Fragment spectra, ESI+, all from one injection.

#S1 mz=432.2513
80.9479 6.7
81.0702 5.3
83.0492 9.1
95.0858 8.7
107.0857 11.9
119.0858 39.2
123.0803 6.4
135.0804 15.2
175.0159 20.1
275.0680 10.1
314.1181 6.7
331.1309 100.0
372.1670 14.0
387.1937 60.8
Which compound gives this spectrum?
Losses from the precursor: C2H7N to 387.1937. Ranked ion formulas (unconfirmed): C21H39NO6P+, score 0.52. Assuming C21H39NO6P+: peaks explained: 387.1937 C19H32O6P+, 331.1309 C15H24O6P+, 275.0680 C11H16O6P+, 175.0159 C6H8O4P+, 135.0804 C9H11O+, 123.0803 C8H11O+, 119.0858 C9H11+, 107.0857 C8H11+, 95.0858 C7H11+, 83.0492 C5H7O+, 81.0702 C6H9+. RT 9.7 min.

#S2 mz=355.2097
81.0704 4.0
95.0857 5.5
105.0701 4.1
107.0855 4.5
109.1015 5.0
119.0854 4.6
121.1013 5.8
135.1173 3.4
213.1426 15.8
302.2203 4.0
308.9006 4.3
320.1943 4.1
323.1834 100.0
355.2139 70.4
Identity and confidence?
Losses from the precursor: CH4O to 323.1834. Low-mass fragments fit 121.1013 C9H13+, 95.0857 C7H11+. RT 9.7 min.

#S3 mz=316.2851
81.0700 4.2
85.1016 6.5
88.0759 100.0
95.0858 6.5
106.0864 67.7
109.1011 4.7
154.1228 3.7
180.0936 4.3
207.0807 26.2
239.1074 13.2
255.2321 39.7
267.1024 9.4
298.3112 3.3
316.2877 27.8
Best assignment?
[M+H]+ of C18H37NO3; a weak lead is N,N-bis(2-hydroxyethyl)tetradecanamide, CCCCCCCCCCCCCC(=O)N(CCO)CCO or something close to it. Class: Fatty Acyls. Estimated probability 0.61. RT 9.7 min.
Peak assignments: 81.0700 C6H9+; 85.1016 C6H13+; 88.0759 C4H10NO+; 95.0858 C7H11+; 106.0864 C4H12NO2+; 109.1011 C8H13+; 255.2321 C16H31O2+; 316.2877 C18H38NO3+ precursor
Possible structures for C18H37NO3 [M+H]+ (probability): N,N-bis(2-hydroxyethyl)tetradecanamide, CCCCCCCCCCCCCC(=O)N(CCO)CCO, p=61%; something else, p=39%

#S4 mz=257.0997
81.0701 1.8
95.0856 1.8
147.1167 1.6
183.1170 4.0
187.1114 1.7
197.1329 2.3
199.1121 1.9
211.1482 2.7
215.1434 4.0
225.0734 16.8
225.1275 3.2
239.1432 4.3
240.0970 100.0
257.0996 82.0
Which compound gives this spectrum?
Ion C16H17OS+, likely [M+H]+ of C16H16OS; structure open. Estimated probability 0.89. RT 9.7 min.
Peak assignments: 225.0734 C15H13S+; 240.0970 C16H16S+•; 257.0996 C16H17OS+ precursor
Possible structures for C16H16OS [M+H]+ (probability): 3-ethyl-8-methyl-6H-benzo[c]thiochromene 5-oxide, CCc1ccc2c(c1)S(=O)Cc1cc(C)ccc1-2, p=4%; 2,9,9-trimethylthioxanthene 10-oxide, Cc1ccc2c(c1)C(C)(C)c1ccccc1S2=O, p=3%; CCc1ccc2c(c1)S(=O)c1cc(CC)ccc1-2 (in silico), p=3%; something else, p=90%

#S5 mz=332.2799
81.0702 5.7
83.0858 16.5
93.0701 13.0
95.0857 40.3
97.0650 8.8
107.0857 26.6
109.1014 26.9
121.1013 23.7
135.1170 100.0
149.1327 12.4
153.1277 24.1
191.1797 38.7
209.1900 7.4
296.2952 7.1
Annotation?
Ion C18H38NO4+, likely [M+NH4]+ of C18H34O4; structure open. Estimated probability 0.88. RT 9.7 min.
Peak assignments: 81.0702 C6H9+; 83.0858 C6H11+; 93.0701 C7H9+; 95.0857 C7H11+; 97.0650 C6H9O+; 107.0857 C8H11+; 109.1014 C8H13+; 121.1013 C9H13+; 135.1170 C10H15+; 149.1327 C11H17+; 153.1277 C10H17O+
Possible structures for C18H34O4 [M+NH4]+ (probability): CC(C)CC(C)(C#CC(C)(CC(C)C)OCCO)OCCO, p=29%; something else, p=71%

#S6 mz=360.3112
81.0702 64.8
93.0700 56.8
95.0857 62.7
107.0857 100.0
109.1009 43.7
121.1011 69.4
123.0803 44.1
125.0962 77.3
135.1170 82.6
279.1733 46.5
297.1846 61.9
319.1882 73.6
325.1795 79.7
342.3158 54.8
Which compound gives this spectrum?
Tentative composition C20H42NO4+. A better scan would help confirm this. Estimated probability 0.82. RT 9.7 min.
Peak assignments: 81.0702 C6H9+; 93.0700 C7H9+; 95.0857 C7H11+; 107.0857 C8H11+; 109.1009 C8H13+; 121.1011 C9H13+; 123.0803 C8H11O+; 125.0962 C8H13O+; 135.1170 C10H15+

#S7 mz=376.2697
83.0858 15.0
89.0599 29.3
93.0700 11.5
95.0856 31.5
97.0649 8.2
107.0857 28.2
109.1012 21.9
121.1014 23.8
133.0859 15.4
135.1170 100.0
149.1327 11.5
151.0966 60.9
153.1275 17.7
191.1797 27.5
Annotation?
Ion C19H38NO6+, likely [M+NH4]+ of C19H34O6; structure open. Estimated probability 0.71. RT 9.8 min.
Peak assignments: 83.0858 C6H11+; 89.0599 C4H9O2+; 93.0700 C7H9+; 95.0856 C7H11+; 97.0649 C6H9O+; 107.0857 C8H11+; 109.1012 C8H13+; 121.1014 C9H13+; 133.0859 C6H13O3+; 135.1170 C10H15+; 149.1327 C11H17+; 151.0966 C6H15O4+; 153.1275 C10H17O+; 191.1797 C14H23+

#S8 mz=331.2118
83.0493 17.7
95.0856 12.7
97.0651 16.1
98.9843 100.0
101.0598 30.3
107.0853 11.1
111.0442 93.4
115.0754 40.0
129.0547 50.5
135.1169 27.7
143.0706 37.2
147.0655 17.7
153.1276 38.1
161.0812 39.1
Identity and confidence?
Ion C17H31O6+, likely [M+H]+ of C17H30O6; structure open. Class: Fatty Acyls. Estimated probability 0.99. RT 9.8 min.
Peak assignments: 83.0493 C5H7O+; 95.0856 C7H11+; 97.0651 C6H9O+; 101.0598 C5H9O2+; 107.0853 C8H11+; 111.0442 C6H7O2+; 115.0754 C6H11O2+; 129.0547 C6H9O3+; 135.1169 C10H15+; 143.0706 C7H11O3+; 147.0655 C6H11O4+; 153.1276 C10H17O+; 161.0812 C7H13O4+

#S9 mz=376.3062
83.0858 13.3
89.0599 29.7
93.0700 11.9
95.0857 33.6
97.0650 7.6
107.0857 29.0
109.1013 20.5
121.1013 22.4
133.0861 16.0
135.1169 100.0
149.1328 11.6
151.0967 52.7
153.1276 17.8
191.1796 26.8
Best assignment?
Ion C20H42NO5+, likely [M+NH4]+ of C20H38O5; structure open. Estimated probability 0.89. RT 9.8 min.
Peak assignments: 83.0858 C6H11+; 93.0700 C7H9+; 95.0857 C7H11+; 97.0650 C6H9O+; 107.0857 C8H11+; 109.1013 C8H13+; 121.1013 C9H13+; 135.1169 C10H15+; 149.1328 C11H17+; 151.0967 C6H15O4+; 153.1276 C10H17O+; 191.1796 C14H23+

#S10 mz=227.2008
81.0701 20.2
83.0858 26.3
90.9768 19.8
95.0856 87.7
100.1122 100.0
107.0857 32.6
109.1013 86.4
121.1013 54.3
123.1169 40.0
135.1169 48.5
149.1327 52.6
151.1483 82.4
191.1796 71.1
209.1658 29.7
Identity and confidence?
Ion C14H27O2+, likely [M+H]+ of C14H26O2; structure open. Estimated probability 0.96. RT 9.8 min.
Peak assignments: 81.0701 C6H9+; 83.0858 C6H11+; 95.0856 C7H11+; 107.0857 C8H11+; 109.1013 C8H13+; 121.1013 C9H13+; 123.1169 C9H15+; 149.1327 C11H17+; 151.1483 C11H19+; 191.1796 C14H23+

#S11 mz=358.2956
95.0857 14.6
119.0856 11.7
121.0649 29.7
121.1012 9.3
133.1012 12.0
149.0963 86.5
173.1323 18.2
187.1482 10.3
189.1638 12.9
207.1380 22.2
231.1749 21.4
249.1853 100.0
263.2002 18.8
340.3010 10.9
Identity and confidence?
Ion formula C20H40NO4+; adduct and structure open. A better scan would help confirm this. Estimated probability 0.97. RT 9.8 min.
Peak assignments: 95.0857 C7H11+; 119.0856 C9H11+; 121.0649 C8H9O+; 121.1012 C9H13+; 133.1012 C10H13+; 149.0963 C10H13O+; 173.1323 C13H17+; 187.1482 C14H19+; 189.1638 C14H21+; 263.2002 C17H27O2+

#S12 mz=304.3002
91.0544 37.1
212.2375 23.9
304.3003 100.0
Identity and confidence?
Benzododecinium, CCCCCCCCCCCC[N+](C)(C)Cc1ccccc1 or a close isomer (C21H38N, [M]+). Class: Benzene and substituted derivatives. Estimated probability 0.97. RT 9.8 min.
Peak assignments: 91.0544 C7H7+; 212.2375 C14H30N+; 304.3003 C21H38N+ precursor
Possible structures for C21H38N [M]+ (probability): Benzododecinium, CCCCCCCCCCCC[N+](C)(C)Cc1ccccc1, p=97%; something else, p=3%

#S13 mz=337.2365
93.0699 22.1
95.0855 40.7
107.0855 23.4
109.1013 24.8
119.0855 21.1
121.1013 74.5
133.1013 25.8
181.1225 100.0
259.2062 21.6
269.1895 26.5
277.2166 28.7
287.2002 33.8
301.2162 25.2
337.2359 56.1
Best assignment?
Losses from the precursor: 2 H2O to 301.2162, C2H4O2 to 277.2166. Low-mass fragments fit 133.1013 C10H13+, 121.1013 C9H13+, 119.0855 C9H11+, 109.1013 C8H13+, 107.0855 C8H11+, 95.0855 C7H11+, 93.0699 C7H9+. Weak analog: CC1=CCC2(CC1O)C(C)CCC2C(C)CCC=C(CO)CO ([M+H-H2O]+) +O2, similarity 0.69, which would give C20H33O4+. RT 9.8 min.

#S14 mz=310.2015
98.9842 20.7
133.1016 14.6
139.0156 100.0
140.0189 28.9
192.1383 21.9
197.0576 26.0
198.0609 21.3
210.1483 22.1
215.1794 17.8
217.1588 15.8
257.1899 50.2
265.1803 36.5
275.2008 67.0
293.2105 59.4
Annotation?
Ion formula C17H28NO4+; adduct and structure open. A better scan would help confirm this. Much of the strong signal is not assigned to this ion. RT 9.9 min.

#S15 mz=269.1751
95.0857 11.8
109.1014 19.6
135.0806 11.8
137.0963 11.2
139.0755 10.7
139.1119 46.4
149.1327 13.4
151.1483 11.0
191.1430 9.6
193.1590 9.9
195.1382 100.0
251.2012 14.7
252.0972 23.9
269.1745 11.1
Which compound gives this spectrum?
Ion C15H25O4+, likely [M+H]+ of C15H24O4; structure open. Estimated probability 0.88. RT 9.9 min.
Peak assignments: 95.0857 C7H11+; 109.1014 C8H13+; 135.0806 C9H11O+; 137.0963 C9H13O+; 139.0755 C8H11O2+; 139.1119 C9H15O+; 149.1327 C11H17+; 151.1483 C11H19+; 191.1430 C13H19O+; 193.1590 C13H21O+; 195.1382 C12H19O2+; 269.1745 C15H25O4+ precursor

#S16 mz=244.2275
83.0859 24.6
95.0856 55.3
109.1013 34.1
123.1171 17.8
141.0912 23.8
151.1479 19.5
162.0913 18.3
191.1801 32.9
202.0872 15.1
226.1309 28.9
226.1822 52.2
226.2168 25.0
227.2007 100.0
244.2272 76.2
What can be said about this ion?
[M+H]+ of C14H29NO2; a weak lead is N-lauroylethanolamine, CCCCCCCCCCCC(=O)NCCO or something close to it. Estimated probability 0.66. RT 9.9 min.
Peak assignments: 83.0859 C6H11+; 95.0856 C7H11+; 109.1013 C8H13+; 123.1171 C9H15+; 151.1479 C11H19+; 191.1801 C14H23+; 226.2168 C14H28NO+; 227.2007 C14H27O2+; 244.2272 C14H30NO2+ precursor

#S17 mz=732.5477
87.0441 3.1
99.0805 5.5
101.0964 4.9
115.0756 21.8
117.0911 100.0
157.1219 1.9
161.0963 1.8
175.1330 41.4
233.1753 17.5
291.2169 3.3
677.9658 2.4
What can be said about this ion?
[M+NH4]+ of C36H74O13, probably PPG (12), CC(O)COC(C)COC(C)COC(C)COC(C)COC(C)COC(C)COC(C)COC(C)COC(C)COC(C)COC(C)CO. Class: Organooxygen compounds. Estimated probability 0.89. RT 9.9 min.
Peak assignments: 99.0805 C6H11O+; 101.0964 C6H13O+; 115.0756 C6H11O2+; 117.0911 C6H13O2+; 175.1330 C9H19O3+; 233.1753 C12H25O4+
Possible structures for C36H74O13 [M+NH4]+ (probability): PPG (12), CC(O)COC(C)COC(C)COC(C)COC(C)COC(C)COC(C)COC(C)COC(C)COC(C)COC(C)COC(C)CO, p=89%; something else, p=11%

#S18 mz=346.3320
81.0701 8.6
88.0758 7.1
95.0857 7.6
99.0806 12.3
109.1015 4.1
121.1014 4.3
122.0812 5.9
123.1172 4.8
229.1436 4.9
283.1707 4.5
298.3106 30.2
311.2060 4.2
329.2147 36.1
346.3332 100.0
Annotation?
Tentative composition C20H44NO3+. Estimated probability 0.88. RT 10.0 min.
Peak assignments: 81.0701 C6H9+; 88.0758 C4H10NO+; 95.0857 C7H11+; 99.0806 C6H11O+; 109.1015 C8H13+; 121.1014 C9H13+; 122.0812 C4H12NO3+; 123.1172 C9H15+; 298.3106 C19H40NO+; 346.3332 C20H44NO3+ precursor

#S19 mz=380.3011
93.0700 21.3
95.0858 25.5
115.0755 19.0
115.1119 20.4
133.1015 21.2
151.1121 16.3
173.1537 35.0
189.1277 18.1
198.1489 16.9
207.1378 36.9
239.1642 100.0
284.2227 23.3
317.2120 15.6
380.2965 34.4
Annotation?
Tentative composition C19H42NO6+. Another ion of the same compound would help confirm this. Estimated probability 0.56. RT 10.0 min.
Peak assignments: 93.0700 C7H9+; 95.0858 C7H11+; 115.0755 C6H11O2+; 115.1119 C7H15O+; 133.1015 C10H13+; 151.1121 C10H15O+; 173.1537 C10H21O2+; 189.1277 C13H17O+; 198.1489 C11H20NO2+; 207.1378 C13H19O2+; 284.2227 C16H30NO3+

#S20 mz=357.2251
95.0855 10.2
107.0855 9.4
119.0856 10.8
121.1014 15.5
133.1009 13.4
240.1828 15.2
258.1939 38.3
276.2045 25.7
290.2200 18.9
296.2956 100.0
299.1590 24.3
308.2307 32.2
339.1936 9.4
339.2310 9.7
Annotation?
Low-mass fragments fit 133.1009 C10H13+, 121.1014 C9H13+, 119.0856 C9H11+, 107.0855 C8H11+, 95.0855 C7H11+. RT 10.0 min.

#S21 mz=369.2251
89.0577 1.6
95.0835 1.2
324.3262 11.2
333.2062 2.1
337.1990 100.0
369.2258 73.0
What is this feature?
Ion C18H34NaO6+, likely [M+Na]+ of C18H34O6; structure open. Estimated probability 0.73. RT 10.0 min.
Peak assignments: 337.1990 C17H30NaO5+; 369.2258 C18H34NaO6+ precursor

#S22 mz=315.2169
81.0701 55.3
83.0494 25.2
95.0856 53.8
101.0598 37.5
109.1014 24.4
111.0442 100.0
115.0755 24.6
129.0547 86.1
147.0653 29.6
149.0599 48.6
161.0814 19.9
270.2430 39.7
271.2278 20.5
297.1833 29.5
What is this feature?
Ion C17H31O5+, likely [M+H]+ of C17H30O5; structure open. Estimated probability 0.86. RT 10.0 min.
Peak assignments: 81.0701 C6H9+; 83.0494 C5H7O+; 95.0856 C7H11+; 101.0598 C5H9O2+; 109.1014 C8H13+; 111.0442 C6H7O2+; 115.0755 C6H11O2+; 129.0547 C6H9O3+; 147.0653 C6H11O4+; 149.0599 C9H9O2+; 161.0814 C7H13O4+; 271.2278 C16H31O3+

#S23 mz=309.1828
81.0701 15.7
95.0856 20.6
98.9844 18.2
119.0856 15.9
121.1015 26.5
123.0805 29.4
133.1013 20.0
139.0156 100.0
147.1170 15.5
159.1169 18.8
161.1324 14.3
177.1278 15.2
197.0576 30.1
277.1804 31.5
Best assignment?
Low-mass fragments fit 161.1324 C12H17+, 159.1169 C12H15+, 147.1170 C11H15+, 133.1013 C10H13+, 123.0805 C8H11O+, 121.1015 C9H13+, 119.0856 C9H11+, 95.0856 C7H11+, 81.0701 C6H9+. RT 10.0 min.

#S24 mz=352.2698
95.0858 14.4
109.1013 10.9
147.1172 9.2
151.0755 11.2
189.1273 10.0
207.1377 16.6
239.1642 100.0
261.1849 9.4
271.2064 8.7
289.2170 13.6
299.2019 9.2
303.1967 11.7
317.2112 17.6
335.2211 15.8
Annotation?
Tentative composition C17H38NO6+. Another ion of the same compound would help confirm this. Estimated probability 0.77. RT 10.1 min.
Peak assignments: 95.0858 C7H11+; 109.1013 C8H13+; 147.1172 C11H15+; 151.0755 C9H11O2+; 189.1273 C13H17O+; 239.1642 C14H23O3+

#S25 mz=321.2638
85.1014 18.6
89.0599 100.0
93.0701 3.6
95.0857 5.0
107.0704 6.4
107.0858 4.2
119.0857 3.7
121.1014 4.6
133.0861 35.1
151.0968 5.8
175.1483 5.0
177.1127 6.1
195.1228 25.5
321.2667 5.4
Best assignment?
[M+H]+ of C17H36O5; a weak lead is 2-[2-[2-(2-nonoxyethoxy)ethoxy]ethoxy]ethanol, CCCCCCCCCOCCOCCOCCOCCO or something close to it. Class: Organooxygen compounds. Estimated probability 0.51. RT 10.1 min.
Peak assignments: 85.1014 C6H13+; 95.0857 C7H11+; 107.0704 C4H11O3+; 107.0858 C8H11+; 121.1014 C9H13+; 151.0968 C6H15O4+; 175.1483 C13H19+; 195.1228 C8H19O5+; 321.2667 C17H37O5+ precursor
Possible structures for C17H36O5 [M+H]+ (probability): 2-[2-[2-(2-nonoxyethoxy)ethoxy]ethoxy]ethanol, CCCCCCCCCOCCOCCOCCOCCO, p=20%; something else, p=80%

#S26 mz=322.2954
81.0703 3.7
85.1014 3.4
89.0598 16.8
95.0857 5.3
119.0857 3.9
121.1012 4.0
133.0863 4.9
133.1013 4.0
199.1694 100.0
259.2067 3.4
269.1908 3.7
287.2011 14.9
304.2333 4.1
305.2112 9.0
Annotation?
Tentative composition C17H40NO4+. This spectrum alone may not be enough to confirm it. Much of the strong signal is not assigned to this ion. RT 10.1 min.

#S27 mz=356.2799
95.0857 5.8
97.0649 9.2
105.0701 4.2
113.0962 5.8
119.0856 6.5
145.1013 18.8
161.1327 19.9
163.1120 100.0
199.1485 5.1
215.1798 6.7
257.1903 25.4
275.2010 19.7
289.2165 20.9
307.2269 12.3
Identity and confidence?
Tentative composition C20H38NO4+. Estimated probability 0.79. RT 10.1 min.
Peak assignments: 95.0857 C7H11+; 97.0649 C6H9O+; 105.0701 C8H9+; 113.0962 C7H13O+; 119.0856 C9H11+; 145.1013 C11H13+; 161.1327 C12H17+; 163.1120 C11H15O+; 257.1903 C18H25O+; 275.2010 C18H27O2+; 289.2165 C19H29O2+; 307.2269 C19H31O3+

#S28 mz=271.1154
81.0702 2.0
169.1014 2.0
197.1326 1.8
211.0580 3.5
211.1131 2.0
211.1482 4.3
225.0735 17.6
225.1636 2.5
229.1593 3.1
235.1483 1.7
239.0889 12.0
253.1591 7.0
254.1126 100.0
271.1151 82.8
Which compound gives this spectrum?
Losses from the precursor: CH4O to 239.0889, C2H6O to 225.0735. Ranked ion formulas (unconfirmed): C17H19OS+, score 0.76. Assuming C17H19OS+: main product ions: 239.0889 C16H15S+, 225.0735 C15H13S+, 211.1482 C16H19+. RT 10.1 min.

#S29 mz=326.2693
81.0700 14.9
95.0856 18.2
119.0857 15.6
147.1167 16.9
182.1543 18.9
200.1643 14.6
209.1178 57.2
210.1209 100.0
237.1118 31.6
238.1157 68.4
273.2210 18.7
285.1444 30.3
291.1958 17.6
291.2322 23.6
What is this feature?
Ion formula C19H36NO3+; adduct and structure open. Another ion of the same compound would help confirm this. Much of the strong signal is not assigned to this ion. RT 10.2 min.

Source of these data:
Source given for the study: environmental samples
MS platform: Q Exactive
Material: reef water dissolved organic matter
Setting: coral reef
Dataset: Moorea2021 Diel PearlJam Recharge
